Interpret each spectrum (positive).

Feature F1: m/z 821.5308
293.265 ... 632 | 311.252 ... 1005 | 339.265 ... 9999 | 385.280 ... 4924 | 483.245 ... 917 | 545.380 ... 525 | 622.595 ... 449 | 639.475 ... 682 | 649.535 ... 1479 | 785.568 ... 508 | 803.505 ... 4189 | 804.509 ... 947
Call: Ion formula probably C46H78O10P+. A better scan would help confirm this. Retention time: 1421 s.

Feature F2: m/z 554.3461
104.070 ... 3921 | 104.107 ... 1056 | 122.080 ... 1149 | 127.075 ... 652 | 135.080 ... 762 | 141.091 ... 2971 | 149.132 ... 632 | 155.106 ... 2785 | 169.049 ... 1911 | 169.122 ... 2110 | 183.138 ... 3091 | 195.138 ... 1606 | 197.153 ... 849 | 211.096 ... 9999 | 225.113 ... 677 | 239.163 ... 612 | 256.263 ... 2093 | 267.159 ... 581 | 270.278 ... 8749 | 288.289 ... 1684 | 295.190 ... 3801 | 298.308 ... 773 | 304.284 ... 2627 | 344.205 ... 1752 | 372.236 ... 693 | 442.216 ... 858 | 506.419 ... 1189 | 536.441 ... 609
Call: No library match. Formula candidates: C33H48NO6+ (score 0.76, explains 91%). Assuming C33H48NO6+: assigned ions: 372.236 C19H34NO6+, 344.205 C17H30NO6+, 304.284 C17H38NO3+, 295.190 C17H27O4+, 288.289 C17H38NO2+, 270.278 C17H36NO+, 267.159 C15H23O4+, 256.263 C16H34NO+, 239.163 C14H23O3+, 225.113 C12H17O4+, 211.096 C11H15O4+, 197.153 C12H21O2+, 195.138 C12H19O2+, 183.138 C11H19O2+, 169.122 C10H17O2+, 169.049 C8H9O4+, 155.106 C9H15O2+, 149.132 C11H17+, 141.091 C8H13O2+, 135.080 C9H11O+, 127.075 C7H11O2+, 122.080 C4H12NO3+, 104.107 C5H14NO+, 104.070 C4H10NO2+. Retention time: 1416 s.

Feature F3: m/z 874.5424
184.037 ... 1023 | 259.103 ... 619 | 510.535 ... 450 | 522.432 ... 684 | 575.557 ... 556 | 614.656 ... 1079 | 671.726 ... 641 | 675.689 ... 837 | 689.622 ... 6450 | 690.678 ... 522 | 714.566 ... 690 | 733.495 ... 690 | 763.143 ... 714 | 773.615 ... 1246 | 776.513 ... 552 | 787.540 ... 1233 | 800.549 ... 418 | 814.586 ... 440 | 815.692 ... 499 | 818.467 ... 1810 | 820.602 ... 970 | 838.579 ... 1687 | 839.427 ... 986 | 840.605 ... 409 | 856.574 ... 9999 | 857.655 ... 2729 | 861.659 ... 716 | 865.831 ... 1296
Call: Ion formula probably C45H81NO13P+. This ion alone may not settle the call. Much of the strong signal is not assigned to this ion. Retention time: 1405 s.

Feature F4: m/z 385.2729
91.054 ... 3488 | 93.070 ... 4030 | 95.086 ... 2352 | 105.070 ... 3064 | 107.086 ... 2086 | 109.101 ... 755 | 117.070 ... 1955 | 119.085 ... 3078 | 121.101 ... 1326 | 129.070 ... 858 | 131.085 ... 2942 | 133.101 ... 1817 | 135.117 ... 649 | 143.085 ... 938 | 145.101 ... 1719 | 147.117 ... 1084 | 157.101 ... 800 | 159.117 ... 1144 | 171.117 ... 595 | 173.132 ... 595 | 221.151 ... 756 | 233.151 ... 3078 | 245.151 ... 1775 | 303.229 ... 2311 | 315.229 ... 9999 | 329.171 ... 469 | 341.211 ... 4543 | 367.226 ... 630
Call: Ion formula C25H37O3+; adduct and structure open. (p = 0.94). Retention time: 1422 s.
Annotated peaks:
- 341.211: C22H29O3+ (C3H8 lost)
- 173.132: C13H17+
- 171.117: C13H15+
- 159.117: C12H15+
- 157.101: C12H13+
- 147.117: C11H15+
- 145.101: C11H13+
- 143.085: C11H11+
- 135.117: C10H15+
- 133.101: C10H13+
- 131.085: C10H11+
- 129.070: C10H9+
- 121.101: C9H13+
- 119.085: C9H11+
- 117.070: C9H9+
- 109.101: C8H13+
- 107.086: C8H11+
- 105.070: C8H9+
- 95.086: C7H11+
- 93.070: C7H9+
- 91.054: C7H7+

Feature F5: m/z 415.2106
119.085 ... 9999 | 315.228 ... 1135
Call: Ion formula probably C24H31O6+. (p = 0.67). Retention time: 1429 s.
Annotated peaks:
- 119.085: C9H11+
Possible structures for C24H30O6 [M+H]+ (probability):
- CCc1ccc(C2OC3COC(c4ccc(CC)cc4)OC3C(C(O)CO)O2)cc1 0.17
- Dimethyldibenzylidene sorbitol, Cc1ccc(C2OC3COC(c4ccc(C)c(C)c4)OC3C(C(O)CO)O2)cc1C 0.07
- not listed 0.76

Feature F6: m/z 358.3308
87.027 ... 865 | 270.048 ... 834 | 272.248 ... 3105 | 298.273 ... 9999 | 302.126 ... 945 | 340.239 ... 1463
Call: Ion formula C21H44NO3+; adduct and structure open. A better scan would help confirm this. (p = 0.91). Retention time: 1394 s.
Annotated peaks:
- 298.273: C18H36NO2+ (C3H8O lost)

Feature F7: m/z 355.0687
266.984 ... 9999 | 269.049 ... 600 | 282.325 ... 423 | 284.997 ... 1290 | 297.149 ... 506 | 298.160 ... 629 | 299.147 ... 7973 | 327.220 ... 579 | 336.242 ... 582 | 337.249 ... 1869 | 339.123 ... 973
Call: Reads as siloxane background ion. A better scan would help confirm this. (p = 0.93). Retention time: 1397 s.

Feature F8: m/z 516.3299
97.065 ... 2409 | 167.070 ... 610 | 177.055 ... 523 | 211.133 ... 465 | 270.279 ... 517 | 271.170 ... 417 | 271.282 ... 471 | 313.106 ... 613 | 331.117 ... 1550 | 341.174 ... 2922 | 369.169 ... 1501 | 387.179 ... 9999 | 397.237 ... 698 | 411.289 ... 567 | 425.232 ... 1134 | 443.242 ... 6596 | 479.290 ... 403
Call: Likely formula C30H42O6 ([M+NH4]+, ion C30H46NO6+). (p = 0.81). Retention time: 1397 s.
Annotated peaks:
- 443.242: C26H35O6+ (C4H11N lost)
- 411.289: C27H39O3+
- 397.237: C25H33O4+
- 387.179: C22H27O6+
- 341.174: C21H25O4+
- 331.117: C18H19O6+
- 271.170: C18H23O2+
- 270.279: C17H36NO+
- 211.133: C12H19O3+
- 177.055: C10H9O3+
- 167.070: C9H11O3+
- 97.065: C6H9O+

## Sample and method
Organism: Homo sapiens
Mass spectrometer: LTQ Orbitrap Velos
Preparation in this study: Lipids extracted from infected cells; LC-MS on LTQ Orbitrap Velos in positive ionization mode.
Strain: 2B4
Material: cells
Method: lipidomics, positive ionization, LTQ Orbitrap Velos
Dose: MOI 5
Treatment: icSARS-CoV delta ORF6 mutant infection
Time: 12 h post-infection
Dataset: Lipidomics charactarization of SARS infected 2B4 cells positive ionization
